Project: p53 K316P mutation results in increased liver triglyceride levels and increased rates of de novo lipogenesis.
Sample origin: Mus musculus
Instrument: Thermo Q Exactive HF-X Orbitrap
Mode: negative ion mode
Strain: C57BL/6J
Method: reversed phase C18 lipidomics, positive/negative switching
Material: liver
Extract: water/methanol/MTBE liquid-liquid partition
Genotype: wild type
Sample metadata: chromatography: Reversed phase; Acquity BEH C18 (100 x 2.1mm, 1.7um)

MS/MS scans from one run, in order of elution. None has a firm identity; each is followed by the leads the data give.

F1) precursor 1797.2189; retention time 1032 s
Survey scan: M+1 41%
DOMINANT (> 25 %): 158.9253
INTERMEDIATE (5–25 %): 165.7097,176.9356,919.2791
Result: Best ion formula, uncertain: C94H177N2O25P2-. What was isolated is the M+1 isotope of that ion.

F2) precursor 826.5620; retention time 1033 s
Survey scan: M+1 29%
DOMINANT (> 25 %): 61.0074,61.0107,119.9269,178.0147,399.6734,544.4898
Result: Best ion formula, uncertain: C45H81NO10P-. Much of the strong signal is not assigned to this ion.

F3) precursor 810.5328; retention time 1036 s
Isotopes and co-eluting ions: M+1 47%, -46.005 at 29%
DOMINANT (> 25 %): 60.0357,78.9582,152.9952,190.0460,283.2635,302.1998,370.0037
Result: Best ion formula, uncertain: C44H77NO10P-. A better scan would help confirm this.

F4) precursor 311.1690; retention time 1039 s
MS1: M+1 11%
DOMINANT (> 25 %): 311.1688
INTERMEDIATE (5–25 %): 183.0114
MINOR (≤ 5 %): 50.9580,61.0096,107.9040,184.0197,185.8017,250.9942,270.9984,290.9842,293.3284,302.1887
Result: Ion formula C17H27O3S-; adduct and structure open.

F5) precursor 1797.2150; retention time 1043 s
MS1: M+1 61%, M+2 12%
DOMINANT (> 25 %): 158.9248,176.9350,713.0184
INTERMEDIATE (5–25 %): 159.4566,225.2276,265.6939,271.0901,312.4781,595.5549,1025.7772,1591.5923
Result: Best ion formula, uncertain: C94H177N2O25P2-. What was isolated is the M+1 isotope of that ion.

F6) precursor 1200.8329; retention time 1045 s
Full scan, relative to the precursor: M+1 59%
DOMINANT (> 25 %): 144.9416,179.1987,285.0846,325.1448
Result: Tentatively CC=CCC(C)C(O)C1C(=O)NC(CC)C(=O)N(C)CC(=O)N(C)C(C(C)CC)C(=O)NC(C(C)C)C(=O)N(C)C(CC(C)C)C(=O)NC(C)C(=O)NC(C)C(=O)N(C)C(CC(C)C)C(=O)N(C)C(CC(C)C)C(=O)N(C)C(C(C)C)C(=O)N1C or a related isomer (C62H111N11O12, [M-H]-).
Annotated peaks: 325.1448: C20H21O4-

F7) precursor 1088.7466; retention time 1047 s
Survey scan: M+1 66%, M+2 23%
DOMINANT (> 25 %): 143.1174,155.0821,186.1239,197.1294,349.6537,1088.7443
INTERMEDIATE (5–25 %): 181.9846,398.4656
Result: Best ion formula, uncertain: C55H98N11O11-. A better scan would help confirm this.
Ranked candidates for C55H99N11O11 [M-H]-: 0.18 CCC1NC(=O)CN(C)C(=O)C(C(C)C)N(C)C(=O)C(CC(C)C)N(C)C(=O)C(CC(C)C)N(C)C(=O)C(C)NC(=O)C(C)NC(=O)C(CC(C)C)N(C)C(=O)C(C(C)C)NC(=O)C(CC(C)C)N(C)C(=O)CN(C)C1=O | 0.82 not listed
Annotated peaks: 155.0821: C5H9N5O-• | 197.1294: C10H17N2O2- | 1088.7443: C55H98N11O11- precursor

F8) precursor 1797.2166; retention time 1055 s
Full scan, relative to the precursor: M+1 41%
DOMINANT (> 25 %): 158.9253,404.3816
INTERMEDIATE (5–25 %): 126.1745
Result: Best ion formula, uncertain: C94H177N2O25P2-. What was isolated is the M+1 isotope of that ion.

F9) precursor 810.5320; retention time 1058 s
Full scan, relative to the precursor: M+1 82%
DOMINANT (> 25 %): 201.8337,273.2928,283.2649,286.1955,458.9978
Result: Best ion formula, uncertain: C44H77NO10P-. A better scan would help confirm this.
Annotated peaks: 283.2649: C18H35O2-

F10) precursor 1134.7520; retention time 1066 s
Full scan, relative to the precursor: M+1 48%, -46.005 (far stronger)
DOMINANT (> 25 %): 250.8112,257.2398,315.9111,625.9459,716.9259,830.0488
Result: Best ion formula, uncertain: C56H100N11O13-. Another ion of the same compound would help confirm this. Much of the strong signal is not assigned to this ion.

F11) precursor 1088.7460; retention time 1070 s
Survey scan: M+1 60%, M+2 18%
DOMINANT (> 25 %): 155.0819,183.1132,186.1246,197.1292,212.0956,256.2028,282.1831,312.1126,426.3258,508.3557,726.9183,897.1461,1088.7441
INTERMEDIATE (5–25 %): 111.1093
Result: Best ion formula, uncertain: C55H98N11O11-. A better scan would help confirm this.
Annotated peaks: 155.0819: C5H9N5O-• | 183.1132: C7H13N5O-• | 186.1246: C8H16N3O2- | 197.1292: C8H15N5O-• | 212.0956: C11H10N5- | 282.1831: C14H24N3O3- | 426.3258: C25H40N5O- | 1088.7441: C55H98N11O11- precursor

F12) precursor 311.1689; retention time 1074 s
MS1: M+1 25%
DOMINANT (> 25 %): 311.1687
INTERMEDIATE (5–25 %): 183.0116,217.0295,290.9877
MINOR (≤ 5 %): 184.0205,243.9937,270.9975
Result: Likely formula C17H28O3S ([M-H]-, ion C17H27O3S-).

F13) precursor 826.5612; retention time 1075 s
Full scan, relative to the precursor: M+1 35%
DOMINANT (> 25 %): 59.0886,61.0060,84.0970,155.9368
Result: Best ion formula, uncertain: C45H81NO10P-. Much of the strong signal is not assigned to this ion.

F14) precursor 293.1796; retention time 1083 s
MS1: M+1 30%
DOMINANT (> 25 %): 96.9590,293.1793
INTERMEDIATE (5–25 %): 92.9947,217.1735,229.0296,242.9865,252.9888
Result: Best ion formula, uncertain: C14H29O4S-.

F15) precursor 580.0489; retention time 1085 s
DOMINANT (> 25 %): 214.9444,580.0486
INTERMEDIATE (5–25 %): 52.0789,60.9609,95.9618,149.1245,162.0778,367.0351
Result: Reads as inorganic or metal-containing ion. A better scan would help confirm this.

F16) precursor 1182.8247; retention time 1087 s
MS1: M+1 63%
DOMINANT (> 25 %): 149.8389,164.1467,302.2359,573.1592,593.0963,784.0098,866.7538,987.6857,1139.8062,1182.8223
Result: Best ion formula, uncertain: C62H108N11O11-. Another ion of the same compound would help confirm this.
